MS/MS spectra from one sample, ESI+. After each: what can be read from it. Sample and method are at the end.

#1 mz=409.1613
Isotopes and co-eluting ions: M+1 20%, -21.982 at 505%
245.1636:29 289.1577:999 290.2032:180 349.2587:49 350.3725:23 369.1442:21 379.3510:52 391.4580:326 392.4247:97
Ion formula probably C22H26NaO6+. It comes off at 72.1 min. Energy setting: 35.
Fragment ions: 289.1577 = C21H21O+

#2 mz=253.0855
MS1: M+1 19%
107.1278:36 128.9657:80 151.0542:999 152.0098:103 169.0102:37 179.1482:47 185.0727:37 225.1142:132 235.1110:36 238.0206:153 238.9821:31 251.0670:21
Candidate ion formulas, none certain: C16H13O3+, score 0.43. It comes off at 72.7 min. Energy setting: 35.

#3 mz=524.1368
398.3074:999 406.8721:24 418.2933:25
Reads as multiply charged ion. This ion alone may not settle the call. The spectrum may be mixed. It comes off at 73.0 min. Energy setting: 35.

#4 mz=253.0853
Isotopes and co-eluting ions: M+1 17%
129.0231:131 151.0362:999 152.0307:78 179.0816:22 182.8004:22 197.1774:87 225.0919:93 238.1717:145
Ion formula probably C16H13O3+. Some main peaks are unassigned, so the spectrum may be mixed. It comes off at 73.0 min. Energy setting: 35.

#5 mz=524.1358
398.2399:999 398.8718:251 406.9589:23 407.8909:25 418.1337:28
Reads as multiply charged ion. This ion alone may not settle the call. The spectrum may be mixed. It comes off at 73.1 min. Energy setting: 35.

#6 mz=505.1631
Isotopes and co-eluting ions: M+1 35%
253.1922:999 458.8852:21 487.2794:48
Candidate ion formulas, none certain: C25H30O9P+, score 0.32; C24H29N2O8S+, score 0.19. It comes off at 73.2 min. Energy setting: 35.

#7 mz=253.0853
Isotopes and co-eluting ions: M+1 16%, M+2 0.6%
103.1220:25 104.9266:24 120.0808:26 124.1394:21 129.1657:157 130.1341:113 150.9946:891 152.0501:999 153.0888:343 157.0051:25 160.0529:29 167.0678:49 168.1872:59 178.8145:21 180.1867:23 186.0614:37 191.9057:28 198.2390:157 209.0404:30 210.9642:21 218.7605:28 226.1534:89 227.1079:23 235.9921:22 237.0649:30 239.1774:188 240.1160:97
Ion formula probably C16H13O3+. A better scan would help confirm this. Some main peaks are unassigned, so the spectrum may be mixed. It comes off at 73.2 min. Energy setting: 35.

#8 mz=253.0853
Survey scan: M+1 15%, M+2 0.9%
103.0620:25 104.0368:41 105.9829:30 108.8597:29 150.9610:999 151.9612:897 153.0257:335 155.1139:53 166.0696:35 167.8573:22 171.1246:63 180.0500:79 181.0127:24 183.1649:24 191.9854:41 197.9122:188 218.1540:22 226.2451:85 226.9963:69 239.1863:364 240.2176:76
Ion formula probably C16H13O3+. A better scan would help confirm this. Some main peaks are unassigned, so the spectrum may be mixed. It comes off at 73.3 min. Energy setting: 35.

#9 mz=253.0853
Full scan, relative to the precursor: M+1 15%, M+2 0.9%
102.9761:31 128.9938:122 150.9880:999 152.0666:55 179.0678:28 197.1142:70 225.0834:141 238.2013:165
Ion formula probably C16H13O3+. A better scan would help confirm this. Some main peaks are unassigned, so the spectrum may be mixed. It comes off at 73.3 min. Energy setting: 35.

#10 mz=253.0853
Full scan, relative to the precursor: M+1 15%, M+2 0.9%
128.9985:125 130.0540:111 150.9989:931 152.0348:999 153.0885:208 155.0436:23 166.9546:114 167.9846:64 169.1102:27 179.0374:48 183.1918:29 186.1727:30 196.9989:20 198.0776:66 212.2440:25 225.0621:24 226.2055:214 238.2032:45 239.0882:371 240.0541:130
Ion formula probably C16H13O3+. A better scan would help confirm this. Some main peaks are unassigned, so the spectrum may be mixed. It comes off at 73.3 min. Energy setting: 35.

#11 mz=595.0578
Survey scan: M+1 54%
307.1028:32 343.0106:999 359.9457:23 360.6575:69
Not annotated. It comes off at 73.4 min. Energy setting: 35.

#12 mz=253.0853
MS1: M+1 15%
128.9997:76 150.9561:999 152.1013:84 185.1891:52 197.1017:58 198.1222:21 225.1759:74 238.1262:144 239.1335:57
Ion formula probably C16H13O3+. A better scan would help confirm this. Some main peaks are unassigned, so the spectrum may be mixed. It comes off at 73.4 min. Energy setting: 35.

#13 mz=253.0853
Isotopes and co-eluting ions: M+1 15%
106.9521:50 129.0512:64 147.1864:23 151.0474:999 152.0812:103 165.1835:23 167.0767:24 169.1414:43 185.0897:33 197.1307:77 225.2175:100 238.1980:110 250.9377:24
Ion formula probably C16H13O3+. A better scan would help confirm this. Some main peaks are unassigned, so the spectrum may be mixed. It comes off at 73.5 min. Energy setting: 35.

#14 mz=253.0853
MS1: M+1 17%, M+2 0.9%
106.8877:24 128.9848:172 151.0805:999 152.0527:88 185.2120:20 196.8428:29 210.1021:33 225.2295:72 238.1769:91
Ion formula probably C16H13O3+. A better scan would help confirm this. Some main peaks are unassigned, so the spectrum may be mixed. It comes off at 73.5 min. Energy setting: 35.

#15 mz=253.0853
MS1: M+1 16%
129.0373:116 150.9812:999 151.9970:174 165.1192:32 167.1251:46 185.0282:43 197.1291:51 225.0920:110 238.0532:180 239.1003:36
Ion formula probably C16H13O3+. A better scan would help confirm this. It comes off at 73.5 min. Energy setting: 35.

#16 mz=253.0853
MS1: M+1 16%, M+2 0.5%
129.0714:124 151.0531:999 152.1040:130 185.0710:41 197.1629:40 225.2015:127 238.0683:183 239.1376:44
Ion formula probably C16H13O3+. A better scan would help confirm this. It comes off at 73.6 min. Energy setting: 35.

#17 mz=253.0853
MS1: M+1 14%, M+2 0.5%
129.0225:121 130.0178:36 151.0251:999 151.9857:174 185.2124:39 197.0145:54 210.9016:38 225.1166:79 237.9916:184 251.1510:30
Ion formula probably C16H13O3+. A better scan would help confirm this. It comes off at 73.6 min. Energy setting: 35.

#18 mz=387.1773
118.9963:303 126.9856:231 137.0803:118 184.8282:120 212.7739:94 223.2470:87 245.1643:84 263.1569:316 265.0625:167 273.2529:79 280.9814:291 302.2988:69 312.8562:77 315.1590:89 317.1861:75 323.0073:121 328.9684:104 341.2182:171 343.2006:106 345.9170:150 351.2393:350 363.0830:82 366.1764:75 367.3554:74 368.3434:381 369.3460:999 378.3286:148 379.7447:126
Ion formula probably C20H28NaO6+. Some main peaks are unassigned, so the spectrum may be mixed. It comes off at 73.6 min. Energy setting: 35.

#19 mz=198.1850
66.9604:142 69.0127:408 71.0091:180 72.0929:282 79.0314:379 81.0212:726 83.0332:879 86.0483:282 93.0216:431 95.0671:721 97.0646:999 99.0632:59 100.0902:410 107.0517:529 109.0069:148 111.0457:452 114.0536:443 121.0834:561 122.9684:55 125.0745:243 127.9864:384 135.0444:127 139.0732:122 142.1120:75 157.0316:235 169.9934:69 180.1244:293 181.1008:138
Ion formula probably C12H24NO+. Some main peaks are unassigned, so the spectrum may be mixed. It comes off at 73.7 min. Energy setting: 35.

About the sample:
Instrument: LTQ-FT (Thermo Fisher Scientific)
Sample: blank or medium control
Project: LC-MS analysis of parsley
